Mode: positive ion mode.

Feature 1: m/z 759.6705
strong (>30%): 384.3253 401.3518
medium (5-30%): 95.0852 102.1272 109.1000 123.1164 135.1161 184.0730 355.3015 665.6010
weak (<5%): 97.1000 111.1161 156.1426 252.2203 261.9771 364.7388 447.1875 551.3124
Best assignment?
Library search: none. Ranked ion formulas (unconfirmed): C44H92N2O5P+, score 0.08. Low-mass fragments fit 135.1161 C10H15+, 123.1164 C9H15+, 102.1272 C6H16N+, 95.0852 C7H11+. Elutes at 30.6 min.

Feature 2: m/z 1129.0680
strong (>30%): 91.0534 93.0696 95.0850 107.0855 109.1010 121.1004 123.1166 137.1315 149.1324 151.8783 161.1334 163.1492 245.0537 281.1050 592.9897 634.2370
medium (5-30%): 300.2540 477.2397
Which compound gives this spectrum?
Ion formula probably C73H140NO6+. Elutes at 30.8 min.

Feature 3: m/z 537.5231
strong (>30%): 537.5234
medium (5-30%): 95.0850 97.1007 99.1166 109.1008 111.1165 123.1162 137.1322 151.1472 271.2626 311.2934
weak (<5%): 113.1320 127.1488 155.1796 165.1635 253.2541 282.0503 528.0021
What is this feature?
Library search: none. Ranked ion formulas (unconfirmed): C35H69O3+, score 0.84. The first would be C35H68O3 as [M+H]+. If C35H69O3+: assigned ions: 311.2934 C20H39O2+, 271.2626 C17H35O2+, 165.1635 C12H21+, 155.1796 C11H23+, 151.1472 C11H19+, 137.1322 C10H17+, 127.1488 C9H19+, 123.1162 C9H15+, 113.1320 C8H17+, 111.1165 C8H15+, 109.1008 C8H13+, 99.1166 C7H15+, 97.1007 C7H13+, 95.0850 C7H11+. Elutes at 30.7 min.

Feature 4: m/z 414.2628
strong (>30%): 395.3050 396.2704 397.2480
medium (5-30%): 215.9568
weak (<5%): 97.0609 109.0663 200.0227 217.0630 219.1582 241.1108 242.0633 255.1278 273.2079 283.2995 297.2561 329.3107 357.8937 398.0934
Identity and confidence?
The ion is C25H36NO4+. A better scan would help confirm this. Much of the strong signal is not assigned to this ion. Elutes at 30.7 min.

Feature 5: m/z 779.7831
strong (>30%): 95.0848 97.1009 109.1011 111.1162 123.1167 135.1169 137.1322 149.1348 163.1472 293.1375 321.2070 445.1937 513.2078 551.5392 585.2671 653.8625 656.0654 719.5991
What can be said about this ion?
Ion formula probably C51H103O4+. A better scan would help confirm this. Elutes at 30.7 min.

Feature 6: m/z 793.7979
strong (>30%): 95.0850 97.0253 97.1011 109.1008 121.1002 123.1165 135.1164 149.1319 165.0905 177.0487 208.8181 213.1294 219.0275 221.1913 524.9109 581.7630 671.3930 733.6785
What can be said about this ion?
Ion formula probably C52H105O4+. A better scan would help confirm this. Elutes at 30.9 min.

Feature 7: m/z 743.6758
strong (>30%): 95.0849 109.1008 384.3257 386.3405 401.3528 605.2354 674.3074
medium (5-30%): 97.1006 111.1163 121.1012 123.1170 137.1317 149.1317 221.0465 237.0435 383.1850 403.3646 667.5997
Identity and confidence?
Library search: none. Formula: undetermined. Low-mass fragments fit 149.1317 C11H17+, 137.1317 C10H17+, 123.1170 C9H15+, 121.1012 C9H13+, 111.1163 C8H15+, 109.1008 C8H13+, 97.1006 C7H13+, 95.0849 C7H11+. Elutes at 30.7 min.

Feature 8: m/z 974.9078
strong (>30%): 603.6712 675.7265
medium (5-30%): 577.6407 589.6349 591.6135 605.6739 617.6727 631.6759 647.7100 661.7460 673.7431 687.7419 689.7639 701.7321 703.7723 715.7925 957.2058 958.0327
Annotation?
Ion formula probably C62H120NO6+. Elutes at 31.0 min.

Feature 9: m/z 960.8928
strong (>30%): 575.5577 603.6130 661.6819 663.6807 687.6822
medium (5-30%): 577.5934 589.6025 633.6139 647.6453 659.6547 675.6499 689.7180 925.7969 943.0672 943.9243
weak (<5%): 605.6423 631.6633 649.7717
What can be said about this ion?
Ion C61H118NO6+, likely [M+NH4]+ of C61H114O6; structure open. Elutes at 30.7 min.

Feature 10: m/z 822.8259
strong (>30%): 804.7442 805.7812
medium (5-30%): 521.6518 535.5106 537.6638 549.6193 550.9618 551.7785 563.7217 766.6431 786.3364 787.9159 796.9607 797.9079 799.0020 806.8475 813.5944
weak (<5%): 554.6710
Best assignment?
Ion formula probably C53H108NO4+. A better scan would help confirm this. Elutes at 30.7 min.

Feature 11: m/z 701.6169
strong (>30%): 384.3254 [C26H42NO+]
medium (5-30%): 355.2989 [C25H39O+] 401.3518 [C26H45N2O+]
weak (<5%): 105.0694 117.0695 122.0960 131.0853 145.1009 201.1636 367.2990 665.5948
Annotation?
[M+H]+ of C44H80N2O4; a weak lead is CCCCCCC(O)CCCCCCCCCCC(=O)NCc1cccc(CNC(=O)CCCCCCCCCCC(O)CCCCCC)c1 or something close to it. Elutes at 30.6 min.
Possible structures for C44H80N2O4 [M+H]+ (probability): CCCCCCC(O)CCCCCCCCCCC(=O)NCc1cccc(CNC(=O)CCCCCCCCCCC(O)CCCCCC)c1, p=53% | not listed, p=47%

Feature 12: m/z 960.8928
strong (>30%): 603.6507 661.7188 [C46H93O+]
medium (5-30%): 575.6147 577.6112 631.6782 633.6921 647.7013 675.7164 687.7180 689.7496 [C48H97O+] 944.0033
weak (<5%): 549.5661 589.6035 605.6481 659.6940 663.7256 715.8392 943.1680
Annotation?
Ion C61H118NO6+, likely [M+NH4]+ of C61H114O6; structure open. Likely class: Glycerolipids. Elutes at 30.6 min.

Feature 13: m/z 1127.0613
strong (>30%): 93.0694 [C7H9+] 95.0850 [C7H11+] 107.0850 [C8H11+] 109.1009 [C8H13+] 119.0850 [C9H11+] 121.1008 [C9H13+] 123.1165 [C9H15+] 135.1163 [C10H15+] 137.1323 [C10H17+] 149.1321 [C11H17+]
medium (5-30%): 105.0687 [C8H9+] 147.1170 [C11H15+] 163.1469 [C12H19+] 177.1621 218.2097 1064.9995 [C78H128+•] 1078.5667 1108.9329
Annotation?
Ion formula probably C80H136NO+. Elutes at 30.8 min.
Possible structures for C80H132O [M+NH4]+ (probability): Dolichol-16, CC(C)=CCCC(C)=CCCC(C)=CCCC(C)=CCCC(C)=CCCC(C)=CCCC(C)=CCCC(C)=CCCC(C)=CCCC(C)=CCCC(C)=CCCC(C)=CCCC(C)=CCCC(C)=CCCC(C)=CCCC(C)CCO, p=29% | not listed, p=71%

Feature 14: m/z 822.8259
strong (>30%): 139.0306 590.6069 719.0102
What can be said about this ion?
Ion formula probably C53H108NO4+. A better scan would help confirm this. Elutes at 30.7 min.

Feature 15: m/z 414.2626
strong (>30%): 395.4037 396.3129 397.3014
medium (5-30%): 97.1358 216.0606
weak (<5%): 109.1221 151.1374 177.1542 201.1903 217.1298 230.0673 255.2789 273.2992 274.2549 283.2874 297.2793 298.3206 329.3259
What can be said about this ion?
The ion is C25H36NO4+. A better scan would help confirm this. Much of the strong signal is not assigned to this ion. Elutes at 31.0 min.

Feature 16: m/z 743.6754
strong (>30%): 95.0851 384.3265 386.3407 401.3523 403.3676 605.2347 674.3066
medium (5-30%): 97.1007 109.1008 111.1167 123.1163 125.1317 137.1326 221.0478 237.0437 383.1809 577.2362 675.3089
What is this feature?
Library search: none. Formula: undetermined. Low-mass fragments fit 137.1326 C10H17+, 125.1317 C9H17+, 123.1163 C9H15+, 111.1167 C8H15+, 109.1008 C8H13+, 97.1007 C7H13+, 95.0851 C7H11+. Elutes at 30.8 min.

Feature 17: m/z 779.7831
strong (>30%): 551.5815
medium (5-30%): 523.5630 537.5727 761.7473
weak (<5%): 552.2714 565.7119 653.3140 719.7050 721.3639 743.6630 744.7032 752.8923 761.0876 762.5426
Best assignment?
Ion formula probably C51H103O4+. A better scan would help confirm this. Elutes at 30.7 min.

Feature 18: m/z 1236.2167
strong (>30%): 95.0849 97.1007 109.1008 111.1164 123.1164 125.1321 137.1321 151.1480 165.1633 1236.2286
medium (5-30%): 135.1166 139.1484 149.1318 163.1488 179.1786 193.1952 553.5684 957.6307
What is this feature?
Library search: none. Formula: undetermined. Low-mass fragments fit 165.1633 C12H21+, 151.1480 C11H19+, 149.1318 C11H17+, 139.1484 C10H19+, 137.1321 C10H17+, 135.1166 C10H15+, 125.1321 C9H17+, 123.1164 C9H15+, 111.1164 C8H15+, 109.1008 C8H13+, 97.1007 C7H13+, 95.0849 C7H11+. Elutes at 30.6 min.

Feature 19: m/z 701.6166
strong (>30%): 384.3253 [C26H42NO+] 401.3517 [C26H45N2O+]
medium (5-30%): 355.2987 [C25H39O+]
weak (<5%): 105.0694 117.0695 131.0853 145.1009 187.1475 367.2988 665.5958
Annotation?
[M+H]+ of C44H80N2O4; a weak lead is CCCCCCC(O)CCCCCCCCCCC(=O)NCc1cccc(CNC(=O)CCCCCCCCCCC(O)CCCCCC)c1 or something close to it. Elutes at 30.9 min.
Possible structures for C44H80N2O4 [M+H]+ (probability): CCCCCCC(O)CCCCCCCCCCC(=O)NCc1cccc(CNC(=O)CCCCCCCCCCC(O)CCCCCC)c1, p=53% | not listed, p=47%

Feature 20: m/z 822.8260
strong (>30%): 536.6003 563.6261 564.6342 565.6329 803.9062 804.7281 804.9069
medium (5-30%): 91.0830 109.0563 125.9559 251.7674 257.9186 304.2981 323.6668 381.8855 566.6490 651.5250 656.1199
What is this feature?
Ion formula probably C53H108NO4+. A better scan would help confirm this. Elutes at 30.9 min.

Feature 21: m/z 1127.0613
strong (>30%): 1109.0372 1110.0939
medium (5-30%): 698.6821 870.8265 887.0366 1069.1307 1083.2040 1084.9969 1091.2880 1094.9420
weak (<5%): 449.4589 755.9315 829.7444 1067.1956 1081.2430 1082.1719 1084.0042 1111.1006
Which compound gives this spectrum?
Ion formula probably C73H140NO6+. A better scan would help confirm this. Elutes at 30.8 min.

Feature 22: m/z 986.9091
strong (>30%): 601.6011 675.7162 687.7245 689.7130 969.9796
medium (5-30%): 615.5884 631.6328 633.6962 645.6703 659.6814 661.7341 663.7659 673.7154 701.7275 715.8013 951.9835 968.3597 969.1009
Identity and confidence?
The ion is C63H120NO6+. Elutes at 30.9 min.

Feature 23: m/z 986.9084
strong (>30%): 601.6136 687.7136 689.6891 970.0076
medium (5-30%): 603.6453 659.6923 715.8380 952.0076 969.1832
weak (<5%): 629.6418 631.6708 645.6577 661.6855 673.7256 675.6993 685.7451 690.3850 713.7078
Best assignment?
Ion formula probably C63H120NO6+. Elutes at 30.7 min.

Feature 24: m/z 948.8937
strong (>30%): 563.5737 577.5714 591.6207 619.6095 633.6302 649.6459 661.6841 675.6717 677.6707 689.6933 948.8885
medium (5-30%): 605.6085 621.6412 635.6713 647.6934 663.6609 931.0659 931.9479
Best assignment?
Ion formula probably C60H118NO6+. Elutes at 30.9 min.

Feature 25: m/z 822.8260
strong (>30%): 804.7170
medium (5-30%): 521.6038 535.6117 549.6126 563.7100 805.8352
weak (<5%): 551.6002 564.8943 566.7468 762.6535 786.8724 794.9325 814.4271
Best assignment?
Ion formula probably C53H108NO4+. A better scan would help confirm this. Elutes at 30.9 min.

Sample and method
Source given for the study: soil microbial community
Instrument: LTQ Orbitrap Velos Pro
Treatment: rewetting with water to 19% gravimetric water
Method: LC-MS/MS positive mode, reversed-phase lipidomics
Material: arid grassland soil
Time: 10 min after wet-up
Data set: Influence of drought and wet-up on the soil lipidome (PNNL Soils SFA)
